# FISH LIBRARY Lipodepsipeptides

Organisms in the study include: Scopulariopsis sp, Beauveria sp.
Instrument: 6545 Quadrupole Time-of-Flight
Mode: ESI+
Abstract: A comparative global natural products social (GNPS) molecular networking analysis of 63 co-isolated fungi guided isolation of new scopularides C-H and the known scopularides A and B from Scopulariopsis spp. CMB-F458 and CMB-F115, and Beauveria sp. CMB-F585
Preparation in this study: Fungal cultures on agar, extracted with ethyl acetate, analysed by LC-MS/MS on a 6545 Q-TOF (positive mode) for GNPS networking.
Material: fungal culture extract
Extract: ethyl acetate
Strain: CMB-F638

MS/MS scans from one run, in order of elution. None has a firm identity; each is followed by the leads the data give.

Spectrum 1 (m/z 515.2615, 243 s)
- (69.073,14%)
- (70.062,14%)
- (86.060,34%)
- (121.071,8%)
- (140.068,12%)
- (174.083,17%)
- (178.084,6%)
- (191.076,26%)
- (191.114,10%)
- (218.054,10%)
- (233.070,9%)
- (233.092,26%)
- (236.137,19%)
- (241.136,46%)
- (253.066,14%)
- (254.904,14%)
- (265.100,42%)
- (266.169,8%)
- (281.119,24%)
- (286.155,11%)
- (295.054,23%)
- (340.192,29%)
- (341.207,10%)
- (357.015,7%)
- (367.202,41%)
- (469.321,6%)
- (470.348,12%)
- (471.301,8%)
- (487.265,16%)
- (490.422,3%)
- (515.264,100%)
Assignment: Mass differences fit CO to 487.265. By mass alone: 86.060 C4H8NO+.

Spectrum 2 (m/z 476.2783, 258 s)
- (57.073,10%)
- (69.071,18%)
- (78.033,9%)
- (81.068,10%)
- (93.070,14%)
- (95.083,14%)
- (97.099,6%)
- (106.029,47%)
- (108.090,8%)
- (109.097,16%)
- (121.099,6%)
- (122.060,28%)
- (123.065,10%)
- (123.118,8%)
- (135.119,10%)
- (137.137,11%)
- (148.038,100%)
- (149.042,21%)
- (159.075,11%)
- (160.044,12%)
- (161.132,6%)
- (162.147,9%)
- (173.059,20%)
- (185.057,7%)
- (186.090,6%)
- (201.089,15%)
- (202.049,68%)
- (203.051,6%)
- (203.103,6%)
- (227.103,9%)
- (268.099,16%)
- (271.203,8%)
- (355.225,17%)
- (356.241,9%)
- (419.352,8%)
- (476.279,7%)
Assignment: By mass alone: 162.147 C8H20NO2+, 123.118 C9H15+, 93.070 C7H9+, 69.071 C5H9+.

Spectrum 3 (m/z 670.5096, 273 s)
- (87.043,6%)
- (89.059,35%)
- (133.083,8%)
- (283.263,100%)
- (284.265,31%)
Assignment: By mass alone: 89.059 C4H9O2+, 87.043 C4H7O2+. Often a marker: 89.059 (polyethylene glycol unit); isomers are possible.

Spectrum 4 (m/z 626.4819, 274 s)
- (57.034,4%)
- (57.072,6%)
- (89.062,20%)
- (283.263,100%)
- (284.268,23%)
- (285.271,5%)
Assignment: Likely CCCCCCCCCCCCCCCC(=O)OCCOCCOCCOCCOCCOCCOCCOCCO or a close isomer (C32H64O10, [M+NH4]+). Likely class: Fatty Acyls. Confidence 0.77.
Possible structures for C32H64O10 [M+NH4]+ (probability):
  CCCCCCCCCCCCCCCC(=O)OCCOCCOCCOCCOCCOCCOCCOCCO: 0.77
  something else: 0.23
Annotated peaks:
  m/z 283.263 C18H35O2+
  m/z 57.072 C4H9+
  m/z 57.034 C3H5O+

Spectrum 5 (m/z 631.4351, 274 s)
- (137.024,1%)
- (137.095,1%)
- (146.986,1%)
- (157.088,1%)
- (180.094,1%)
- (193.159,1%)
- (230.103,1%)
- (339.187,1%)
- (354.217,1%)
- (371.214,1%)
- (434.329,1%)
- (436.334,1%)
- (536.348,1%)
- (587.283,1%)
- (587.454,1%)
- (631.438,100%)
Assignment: Ion formula C32H64NaO10+; adduct and structure open. This ion alone may not settle the call.

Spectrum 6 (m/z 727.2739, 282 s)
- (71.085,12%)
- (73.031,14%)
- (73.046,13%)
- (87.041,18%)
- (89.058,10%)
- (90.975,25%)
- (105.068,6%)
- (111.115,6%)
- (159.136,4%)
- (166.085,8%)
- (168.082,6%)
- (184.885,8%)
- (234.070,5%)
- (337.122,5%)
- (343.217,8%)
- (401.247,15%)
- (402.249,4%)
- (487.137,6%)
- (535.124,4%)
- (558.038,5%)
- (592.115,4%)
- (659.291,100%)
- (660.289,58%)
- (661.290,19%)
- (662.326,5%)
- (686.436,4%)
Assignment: By mass alone: 111.115 C8H15+, 89.058 C4H9O2+, 71.085 C5H11+.

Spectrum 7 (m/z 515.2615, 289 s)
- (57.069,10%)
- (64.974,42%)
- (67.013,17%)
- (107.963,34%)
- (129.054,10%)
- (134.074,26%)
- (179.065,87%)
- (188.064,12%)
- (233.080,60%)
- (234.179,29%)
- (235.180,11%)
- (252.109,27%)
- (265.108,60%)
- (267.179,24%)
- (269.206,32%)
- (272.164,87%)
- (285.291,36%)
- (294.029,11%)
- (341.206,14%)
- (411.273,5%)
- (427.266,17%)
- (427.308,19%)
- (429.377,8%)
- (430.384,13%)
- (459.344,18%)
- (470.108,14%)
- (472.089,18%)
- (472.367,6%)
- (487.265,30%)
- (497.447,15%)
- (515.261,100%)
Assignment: Mass differences fit CO to 487.265. By mass alone: 57.069 C4H9+.

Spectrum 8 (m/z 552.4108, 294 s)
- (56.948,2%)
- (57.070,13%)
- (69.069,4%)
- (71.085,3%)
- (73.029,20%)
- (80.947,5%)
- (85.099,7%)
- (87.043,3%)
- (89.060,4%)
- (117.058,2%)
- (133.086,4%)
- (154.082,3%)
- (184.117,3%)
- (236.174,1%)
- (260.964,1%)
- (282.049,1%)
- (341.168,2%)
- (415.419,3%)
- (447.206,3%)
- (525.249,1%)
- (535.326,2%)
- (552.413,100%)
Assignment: By mass alone: 89.060 C4H9O2+, 87.043 C4H7O2+, 85.099 C6H13+, 73.029 C3H5O2+, 71.085 C5H11+, 69.069 C5H9+, 57.070 C4H9+. Often a marker: 89.060 (polyethylene glycol unit); isomers are possible.

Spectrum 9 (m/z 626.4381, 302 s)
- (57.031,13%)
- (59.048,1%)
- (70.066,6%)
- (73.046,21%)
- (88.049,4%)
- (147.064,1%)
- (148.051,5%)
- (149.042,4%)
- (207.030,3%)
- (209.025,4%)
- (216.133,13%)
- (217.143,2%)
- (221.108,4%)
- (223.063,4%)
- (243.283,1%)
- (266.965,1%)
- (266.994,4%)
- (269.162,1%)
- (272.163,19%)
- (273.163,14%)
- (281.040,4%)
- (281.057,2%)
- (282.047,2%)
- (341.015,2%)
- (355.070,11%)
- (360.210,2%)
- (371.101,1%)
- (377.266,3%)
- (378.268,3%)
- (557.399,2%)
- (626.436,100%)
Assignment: By mass alone: 70.066 C4H8N+, 59.048 C3H7O+. Often a marker: 70.066 (proline immonium); isomers are possible.

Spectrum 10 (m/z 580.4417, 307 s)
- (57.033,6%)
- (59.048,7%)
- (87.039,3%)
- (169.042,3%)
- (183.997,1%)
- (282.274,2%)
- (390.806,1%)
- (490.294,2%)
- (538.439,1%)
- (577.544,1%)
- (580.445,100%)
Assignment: By mass alone: 59.048 C3H7O+, 57.033 C3H5O+.

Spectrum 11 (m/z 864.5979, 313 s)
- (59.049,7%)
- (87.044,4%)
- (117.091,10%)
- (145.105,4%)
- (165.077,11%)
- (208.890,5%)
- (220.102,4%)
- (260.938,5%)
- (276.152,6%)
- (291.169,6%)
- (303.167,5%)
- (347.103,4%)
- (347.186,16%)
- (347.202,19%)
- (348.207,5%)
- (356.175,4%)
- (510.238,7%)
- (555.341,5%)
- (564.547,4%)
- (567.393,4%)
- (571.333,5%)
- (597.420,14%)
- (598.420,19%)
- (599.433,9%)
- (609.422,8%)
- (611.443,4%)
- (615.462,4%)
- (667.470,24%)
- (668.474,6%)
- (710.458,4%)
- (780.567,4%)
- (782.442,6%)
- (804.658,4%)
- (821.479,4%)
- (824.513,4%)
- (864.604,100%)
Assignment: By mass alone: 87.044 C4H7O2+, 59.049 C3H7O+.

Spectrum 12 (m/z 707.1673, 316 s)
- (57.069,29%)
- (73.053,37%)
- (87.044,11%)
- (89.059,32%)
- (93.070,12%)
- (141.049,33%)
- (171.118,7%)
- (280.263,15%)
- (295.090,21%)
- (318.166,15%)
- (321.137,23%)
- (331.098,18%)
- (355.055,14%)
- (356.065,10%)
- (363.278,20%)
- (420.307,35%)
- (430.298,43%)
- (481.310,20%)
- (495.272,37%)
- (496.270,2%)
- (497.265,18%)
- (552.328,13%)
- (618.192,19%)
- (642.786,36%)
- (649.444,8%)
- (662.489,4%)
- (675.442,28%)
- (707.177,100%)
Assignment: By mass alone: 89.059 C4H9O2+, 87.044 C4H7O2+, 57.069 C4H9+. Often a marker: 89.059 (polyethylene glycol unit); isomers are possible.

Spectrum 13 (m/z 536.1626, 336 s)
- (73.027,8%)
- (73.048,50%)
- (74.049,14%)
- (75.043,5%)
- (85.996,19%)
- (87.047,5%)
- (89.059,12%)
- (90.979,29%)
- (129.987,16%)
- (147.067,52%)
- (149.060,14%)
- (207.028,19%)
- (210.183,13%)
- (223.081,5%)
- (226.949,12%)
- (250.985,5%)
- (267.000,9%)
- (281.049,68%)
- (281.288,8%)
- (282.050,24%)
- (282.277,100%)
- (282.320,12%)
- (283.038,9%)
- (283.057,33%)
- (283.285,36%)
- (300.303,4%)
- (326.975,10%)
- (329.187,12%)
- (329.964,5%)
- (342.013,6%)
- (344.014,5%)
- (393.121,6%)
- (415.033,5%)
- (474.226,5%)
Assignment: By mass alone: 89.059 C4H9O2+, 73.027 C3H5O2+.

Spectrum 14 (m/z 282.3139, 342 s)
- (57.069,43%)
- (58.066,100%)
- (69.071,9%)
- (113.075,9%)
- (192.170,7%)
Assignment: Likely formula C19H39N ([M+H]+, ion C19H40N+). Likely class: Organonitrogen compounds. Confidence 0.72.
Annotated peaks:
  m/z 69.071 C5H9+
  m/z 58.066 C3H8N+
  m/z 57.069 C4H9+

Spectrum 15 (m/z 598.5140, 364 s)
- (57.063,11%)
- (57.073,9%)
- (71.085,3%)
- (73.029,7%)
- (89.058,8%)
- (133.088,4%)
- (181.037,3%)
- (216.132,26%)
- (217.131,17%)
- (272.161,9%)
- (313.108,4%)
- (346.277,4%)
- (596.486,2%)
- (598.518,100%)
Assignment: By mass alone: 89.058 C4H9O2+, 73.029 C3H5O2+, 71.085 C5H11+. Often a marker: 89.058 (polyethylene glycol unit); isomers are possible.
